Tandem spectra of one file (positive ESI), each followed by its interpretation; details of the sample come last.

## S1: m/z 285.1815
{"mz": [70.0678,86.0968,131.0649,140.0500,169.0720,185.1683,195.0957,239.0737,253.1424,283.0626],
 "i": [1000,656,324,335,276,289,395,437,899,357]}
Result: Tentative composition C14H25N2O4+. This ion alone may not settle the call. RT = 10.1 min

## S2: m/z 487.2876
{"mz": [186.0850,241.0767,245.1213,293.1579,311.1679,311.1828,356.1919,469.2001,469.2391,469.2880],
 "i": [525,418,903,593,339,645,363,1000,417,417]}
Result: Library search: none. Formula: undetermined. RT = 10.1 min

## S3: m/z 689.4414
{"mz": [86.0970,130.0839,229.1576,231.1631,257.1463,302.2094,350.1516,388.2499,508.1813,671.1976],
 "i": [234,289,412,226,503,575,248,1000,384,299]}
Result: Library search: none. Formula: undetermined. Low-mass fragments fit 86.0970 C5H12N+. Often a marker: 86.0970 (leucine or isoleucine immonium); isomers are possible. RT = 10.1 min

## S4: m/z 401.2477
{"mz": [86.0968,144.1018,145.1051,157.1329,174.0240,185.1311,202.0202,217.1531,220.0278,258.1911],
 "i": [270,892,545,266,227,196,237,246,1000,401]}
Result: Tentative composition C19H34N3O6+. What was isolated is the M+1 isotope of that ion. RT = 10.2 min

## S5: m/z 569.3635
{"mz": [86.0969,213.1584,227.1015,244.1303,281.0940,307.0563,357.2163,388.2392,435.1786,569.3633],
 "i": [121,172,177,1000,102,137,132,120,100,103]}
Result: Peaks explained: 281.0940 C16H13N2O3+, 244.1303 C10H18N3O4+, 86.0969 C5H12N+. Tentative composition C27H49N6O7+. Confidence 0.51. RT = 10.2 min.
Possible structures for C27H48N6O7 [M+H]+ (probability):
  CCC(C)C(NC(=O)C(NC(=O)C(N)CC(C)C)C(C)C)C(=O)N1CCCC1C(=O)NC(CCC(=O)O)C(N)=O (in silico): 11%
  none of these: 89%

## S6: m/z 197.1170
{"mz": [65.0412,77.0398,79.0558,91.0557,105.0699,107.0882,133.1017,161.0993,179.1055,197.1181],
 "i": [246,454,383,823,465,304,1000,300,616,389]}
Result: Ion formula C11H17O3+; adduct and structure open. A better scan would help confirm this. RT = 10.2 min

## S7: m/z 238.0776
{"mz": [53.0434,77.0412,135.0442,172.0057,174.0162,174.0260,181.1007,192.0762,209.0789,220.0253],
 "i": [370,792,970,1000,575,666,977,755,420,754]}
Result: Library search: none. Formula: undetermined. RT = 10.2 min

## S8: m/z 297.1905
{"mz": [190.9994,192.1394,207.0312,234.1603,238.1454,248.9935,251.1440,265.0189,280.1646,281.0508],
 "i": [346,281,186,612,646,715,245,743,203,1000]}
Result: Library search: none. Formula: undetermined. Precursor loses NH3 to 280.1646. RT = 10.2 min

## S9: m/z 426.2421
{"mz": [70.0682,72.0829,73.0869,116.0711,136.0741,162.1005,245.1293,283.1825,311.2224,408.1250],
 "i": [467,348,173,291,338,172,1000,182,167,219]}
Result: Ion C20H33N4O6+, likely [M+H]+ of C20H32N4O6; structure open. What was isolated is the M+1 isotope of that ion. Confidence 0.78. RT = 10.2 min

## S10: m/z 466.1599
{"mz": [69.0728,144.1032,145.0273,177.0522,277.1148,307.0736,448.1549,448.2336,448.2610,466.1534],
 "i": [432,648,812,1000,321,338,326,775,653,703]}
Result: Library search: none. Formula: undetermined. Low-mass fragments fit 144.1032 C7H14NO2+. RT = 10.2 min

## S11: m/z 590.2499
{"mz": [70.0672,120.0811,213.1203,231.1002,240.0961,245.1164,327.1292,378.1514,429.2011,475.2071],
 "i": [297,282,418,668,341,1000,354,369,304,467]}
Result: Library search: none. Formula: undetermined. Low-mass fragments fit 120.0811 C8H10N+. Often a marker: 120.0811 (phenylalanine immonium); isomers are possible. RT = 10.2 min

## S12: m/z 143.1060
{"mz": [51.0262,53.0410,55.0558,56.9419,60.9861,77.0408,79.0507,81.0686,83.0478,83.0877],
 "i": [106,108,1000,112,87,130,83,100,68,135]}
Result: Ion formula C8H15O2+; adduct and structure open. A better scan would help confirm this. Much of the strong signal is not assigned to this ion. RT = 10.2 min

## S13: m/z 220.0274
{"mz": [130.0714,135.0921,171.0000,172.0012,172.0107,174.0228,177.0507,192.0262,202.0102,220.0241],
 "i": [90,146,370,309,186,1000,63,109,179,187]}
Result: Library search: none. Formula: undetermined. Precursor loses CH2O2 to 174.0228. RT = 10.2 min

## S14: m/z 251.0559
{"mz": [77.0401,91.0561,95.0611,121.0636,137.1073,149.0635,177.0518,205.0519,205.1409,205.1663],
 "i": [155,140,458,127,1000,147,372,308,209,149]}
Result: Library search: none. Formula: undetermined. Precursor loses CH2O2 to 205.0519. Low-mass fragments fit 95.0611 C5H7N2+. RT = 10.2 min

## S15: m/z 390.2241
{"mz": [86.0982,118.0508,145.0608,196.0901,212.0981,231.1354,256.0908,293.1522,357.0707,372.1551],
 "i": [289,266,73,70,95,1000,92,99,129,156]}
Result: Tentative composition C17H32N3O7+. A better scan would help confirm this. Confidence 0.76. RT = 10.2 min

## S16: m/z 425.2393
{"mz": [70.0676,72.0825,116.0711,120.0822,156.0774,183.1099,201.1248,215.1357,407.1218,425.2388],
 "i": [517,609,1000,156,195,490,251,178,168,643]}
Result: Ion C20H33N4O6+, likely [M+H]+ of C20H32N4O6; structure open. Confidence 0.81. RT = 10.2 min

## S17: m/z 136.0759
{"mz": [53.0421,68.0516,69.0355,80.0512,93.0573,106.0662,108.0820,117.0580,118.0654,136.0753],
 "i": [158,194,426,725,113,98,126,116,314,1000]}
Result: Ion formula C8H10NO+; adduct and structure open. Possibly formed in the source. RT = 10.2 min

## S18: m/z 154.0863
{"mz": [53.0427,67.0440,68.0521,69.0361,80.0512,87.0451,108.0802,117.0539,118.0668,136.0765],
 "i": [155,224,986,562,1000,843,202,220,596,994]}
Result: Ion formula C8H12NO2+; adduct and structure open. A better scan would help confirm this. Much of the strong signal is not assigned to this ion. RT = 10.2 min

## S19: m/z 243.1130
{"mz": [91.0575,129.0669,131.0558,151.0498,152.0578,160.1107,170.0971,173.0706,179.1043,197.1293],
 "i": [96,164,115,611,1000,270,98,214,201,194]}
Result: Tentative composition C14H15N2O2+. This ion alone may not settle the call. Confidence 0.89. RT = 10.2 min

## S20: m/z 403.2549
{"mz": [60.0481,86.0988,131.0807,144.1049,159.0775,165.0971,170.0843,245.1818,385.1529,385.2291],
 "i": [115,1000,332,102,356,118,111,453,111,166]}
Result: Tentative composition C18H35N4O6+. RT = 10.2 min

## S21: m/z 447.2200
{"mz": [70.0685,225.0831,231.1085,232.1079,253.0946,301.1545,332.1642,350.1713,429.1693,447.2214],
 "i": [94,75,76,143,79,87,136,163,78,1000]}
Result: Ion C20H32N4NaO6+, likely [M+Na]+ of C20H32N4O6; structure open. This ion alone may not settle the call. Confidence 0.80. RT = 10.2 min

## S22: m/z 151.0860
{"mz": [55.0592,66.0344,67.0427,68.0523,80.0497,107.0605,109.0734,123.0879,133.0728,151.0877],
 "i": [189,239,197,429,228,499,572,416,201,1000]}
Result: Assigned ions: 107.0605 C6H7N2+, 80.0497 C5H6N+, 66.0344 C4H4N+. Ion C8H11N2O+, likely [M+H]+ of C8H10N2O; structure open. RT = 10.2 min

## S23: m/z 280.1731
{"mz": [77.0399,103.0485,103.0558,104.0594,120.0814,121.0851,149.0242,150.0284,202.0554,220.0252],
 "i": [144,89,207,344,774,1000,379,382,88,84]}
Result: Ion C15H23N2O3+, likely [M+H]+ of C15H22N2O3; structure open. Likely class: Carboxylic acids and derivatives. What was isolated is the M+1 isotope of that ion. Confidence 0.88. RT = 10.2 min

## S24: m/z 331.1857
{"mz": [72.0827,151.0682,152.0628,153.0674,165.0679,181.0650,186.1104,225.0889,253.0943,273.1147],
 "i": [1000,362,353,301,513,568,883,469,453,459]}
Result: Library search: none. Formula: undetermined. RT = 10.2 min

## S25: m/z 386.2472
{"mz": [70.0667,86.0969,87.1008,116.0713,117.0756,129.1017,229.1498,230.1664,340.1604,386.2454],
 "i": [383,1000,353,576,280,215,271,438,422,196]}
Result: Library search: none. Formula: undetermined. Low-mass fragments fit 116.0713 C5H10NO2+, 86.0969 C5H12N+. Often a marker: 86.0969 (leucine or isoleucine immonium); isomers are possible. RT = 10.2 min

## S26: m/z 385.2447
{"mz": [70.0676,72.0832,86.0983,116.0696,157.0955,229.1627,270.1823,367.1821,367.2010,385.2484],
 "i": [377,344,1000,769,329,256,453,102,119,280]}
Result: Tentative composition C18H33N4O5+. RT = 10.2 min

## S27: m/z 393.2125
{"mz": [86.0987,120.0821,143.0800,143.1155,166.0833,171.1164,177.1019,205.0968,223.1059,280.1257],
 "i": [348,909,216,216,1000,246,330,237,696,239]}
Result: Tentative composition C19H29N4O5+. Confidence 0.66. RT = 10.2 min

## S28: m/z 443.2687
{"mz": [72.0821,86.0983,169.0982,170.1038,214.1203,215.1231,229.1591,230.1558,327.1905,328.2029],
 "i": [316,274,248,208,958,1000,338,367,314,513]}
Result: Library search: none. Candidate ion formulas, none certain: C21H39N4O4S+, score 0.25. RT = 10.2 min

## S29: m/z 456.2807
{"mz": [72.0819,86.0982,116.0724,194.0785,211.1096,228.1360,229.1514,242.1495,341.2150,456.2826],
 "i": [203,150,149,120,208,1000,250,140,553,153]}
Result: Tentative composition C21H38N5O6+. This spectrum alone may not be enough to confirm it. Confidence 0.55. RT = 10.2 min

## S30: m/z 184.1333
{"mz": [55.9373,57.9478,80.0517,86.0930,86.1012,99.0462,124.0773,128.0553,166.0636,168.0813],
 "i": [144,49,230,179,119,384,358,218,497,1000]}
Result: Tentative composition C10H18NO2+. Much of the strong signal is not assigned to this ion. RT = 10.3 min

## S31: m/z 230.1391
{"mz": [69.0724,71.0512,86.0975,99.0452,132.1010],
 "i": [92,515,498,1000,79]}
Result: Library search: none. Formula: undetermined. Low-mass fragments fit 99.0452 C5H7O2+, 86.0975 C5H12N+. Often a marker: 86.0975 (leucine or isoleucine immonium); isomers are possible. RT = 10.3 min

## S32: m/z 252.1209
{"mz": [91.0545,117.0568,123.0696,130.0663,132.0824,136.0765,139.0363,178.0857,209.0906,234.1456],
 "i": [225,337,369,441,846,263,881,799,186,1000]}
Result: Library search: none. Formula: undetermined. RT = 10.3 min

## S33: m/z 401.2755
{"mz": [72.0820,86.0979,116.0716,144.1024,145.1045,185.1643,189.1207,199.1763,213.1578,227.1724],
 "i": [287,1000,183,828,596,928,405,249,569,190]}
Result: Tentative composition C19H37N4O5+. RT = 10.3 min

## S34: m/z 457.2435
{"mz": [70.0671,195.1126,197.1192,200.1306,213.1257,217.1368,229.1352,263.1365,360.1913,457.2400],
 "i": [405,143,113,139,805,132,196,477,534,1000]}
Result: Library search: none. Candidate ion formulas, none certain: C24H33N4O5+, score 0.14. RT = 10.3 min

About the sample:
Source given for the study: vinegar
MS platform: Agilent 5977B,  TripleTOF5600
Material: commercial vinegar
Data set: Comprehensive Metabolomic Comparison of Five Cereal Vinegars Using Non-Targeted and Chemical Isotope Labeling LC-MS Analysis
Tags: GC-MS, LC-MS
